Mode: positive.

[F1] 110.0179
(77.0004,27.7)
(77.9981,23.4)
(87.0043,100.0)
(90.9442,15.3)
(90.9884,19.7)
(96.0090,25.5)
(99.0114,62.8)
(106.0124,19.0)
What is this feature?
Reads as magnesium adduct ion (MgC2H7O2Na+). tR 6.6 min.

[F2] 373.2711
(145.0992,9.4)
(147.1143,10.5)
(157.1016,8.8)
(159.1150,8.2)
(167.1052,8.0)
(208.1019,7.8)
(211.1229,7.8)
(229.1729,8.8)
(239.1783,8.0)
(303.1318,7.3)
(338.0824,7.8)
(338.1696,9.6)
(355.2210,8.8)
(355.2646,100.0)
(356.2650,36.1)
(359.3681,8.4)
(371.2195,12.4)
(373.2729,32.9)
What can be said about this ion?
Best ion formula, uncertain: C24H37O3+. tR 6.8 min.

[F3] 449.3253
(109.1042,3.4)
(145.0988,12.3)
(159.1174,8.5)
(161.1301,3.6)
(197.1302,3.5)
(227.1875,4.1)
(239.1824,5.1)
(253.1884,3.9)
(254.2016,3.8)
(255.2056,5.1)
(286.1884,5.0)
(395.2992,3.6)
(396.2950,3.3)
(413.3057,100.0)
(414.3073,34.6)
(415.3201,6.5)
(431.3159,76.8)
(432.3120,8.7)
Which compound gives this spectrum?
The ion is C27H45O5+. This scan alone may not settle the call. tR 6.9 min.

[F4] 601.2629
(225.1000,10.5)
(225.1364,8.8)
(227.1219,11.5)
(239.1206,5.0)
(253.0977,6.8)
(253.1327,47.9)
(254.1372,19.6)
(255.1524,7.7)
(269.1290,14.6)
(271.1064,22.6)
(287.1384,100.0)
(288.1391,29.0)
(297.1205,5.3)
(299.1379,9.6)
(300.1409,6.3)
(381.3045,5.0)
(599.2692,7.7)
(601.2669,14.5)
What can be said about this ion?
C33H37N4O7+; most likely C33H36N4O7 as [M+H]+. No structure assigned. Class: Tetrapyrroles and derivatives. tR 6.9 min.
Peaks: 225.1000 = C14H13N2O+ | 225.1364 = C15H17N2+ | 227.1219 = C7H19N2O6+ | 239.1206 = C8H19N2O6+ | 253.0977 = C20H13+ | 253.1327 = C16H17N2O+ | 255.1524 = C9H23N2O6+ | 269.1290 = C21H17+ | 271.1064 = C15H15N2O3+ | 297.1205 = C17H17N2O3+ | 299.1379 = C17H19N2O3+ | 300.1409 = C14H22NO6+ | 601.2669 = C33H37N4O7+ (precursor)

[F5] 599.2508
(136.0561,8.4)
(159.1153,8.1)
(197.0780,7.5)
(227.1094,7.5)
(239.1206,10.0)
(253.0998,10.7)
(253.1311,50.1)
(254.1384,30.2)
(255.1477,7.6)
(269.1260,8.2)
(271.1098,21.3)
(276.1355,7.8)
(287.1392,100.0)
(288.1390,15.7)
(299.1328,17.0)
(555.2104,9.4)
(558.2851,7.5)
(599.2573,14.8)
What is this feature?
Best ion formula, uncertain: C33H35N4O7+. This spectrum alone may not be enough to confirm it. tR 6.9 min.
Peaks: 159.1153 = C12H15+ | 197.0780 = C10H13O4+ | 239.1206 = C8H19N2O6+ | 253.1311 = C16H17N2O+ | 254.1384 = C16H18N2O+• | 255.1477 = C16H19N2O+ | 269.1260 = C16H17N2O2+ | 271.1098 = C20H15O+ | 276.1355 = C19H18NO+ | 288.1390 = C11H20N4O5+• | 299.1328 = C12H19N4O5+ | 555.2104 = C32H31N2O7+

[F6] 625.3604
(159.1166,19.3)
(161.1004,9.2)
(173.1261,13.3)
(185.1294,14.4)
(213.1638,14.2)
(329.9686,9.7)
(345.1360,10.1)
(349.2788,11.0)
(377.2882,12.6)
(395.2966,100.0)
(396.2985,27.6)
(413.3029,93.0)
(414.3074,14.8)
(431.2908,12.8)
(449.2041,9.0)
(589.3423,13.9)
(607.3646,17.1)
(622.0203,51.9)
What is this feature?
Best ion formula, uncertain: C33H53O11+. This scan alone may not settle the call. tR 7.0 min.
Peaks: 345.1360 = C12H25O11+ | 377.2882 = C20H41O6+ | 395.2966 = C20H43O7+ | 413.3029 = C27H41O3+ | 431.2908 = C30H39O2+

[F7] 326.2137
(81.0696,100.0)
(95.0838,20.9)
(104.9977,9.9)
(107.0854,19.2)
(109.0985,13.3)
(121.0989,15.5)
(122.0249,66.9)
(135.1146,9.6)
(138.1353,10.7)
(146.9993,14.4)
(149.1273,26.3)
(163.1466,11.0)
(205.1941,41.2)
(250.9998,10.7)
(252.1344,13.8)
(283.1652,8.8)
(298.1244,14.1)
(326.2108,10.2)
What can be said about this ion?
C18H32NO2S+; most likely C18H31NO2S as [M+H]+. No structure assigned. tR 7.1 min.
Possible structures for C18H31NO2S [M+H]+ (probability): 39% CC(C)=CCCC(C)=CCCC(C)=CCNC(CS)C(=O)O | 24% S-farnesylcysteine, CC(C)=CCCC(C)=CCCC(C)=CCSCC(N)C(=O)O | 37% not listed
Peaks: 81.0696 = C6H9+ | 95.0838 = C7H11+ | 107.0854 = C8H11+ | 121.0989 = C9H13+ | 122.0249 = C3H8NO2S+ | 135.1146 = C10H15+ | 163.1466 = C12H19+ | 205.1941 = C15H25+ | 326.2108 = C18H32NO2S+ (precursor)

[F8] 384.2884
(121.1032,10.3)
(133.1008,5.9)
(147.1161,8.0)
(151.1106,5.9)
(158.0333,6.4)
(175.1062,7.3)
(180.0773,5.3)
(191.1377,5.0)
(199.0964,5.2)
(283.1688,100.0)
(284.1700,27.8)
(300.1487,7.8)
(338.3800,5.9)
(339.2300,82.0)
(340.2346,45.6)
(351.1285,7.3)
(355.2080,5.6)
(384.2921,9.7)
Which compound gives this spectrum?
Best ion formula, uncertain: C25H38NO2+. Another ion of the same compound would help confirm this. tR 7.3 min.

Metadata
Species: Mus musculus
MS platform: Bruker impact HD (Q-TOF)
Preparation in this study: Tissue and biofluid extracts analysed by LC-MS/MS on a Bruker impact HD Q-TOF.
This injection: time: embryonic day 17.5
Dataset: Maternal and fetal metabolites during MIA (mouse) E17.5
Keywords: Microbiome, pregnancy, fetomaternal
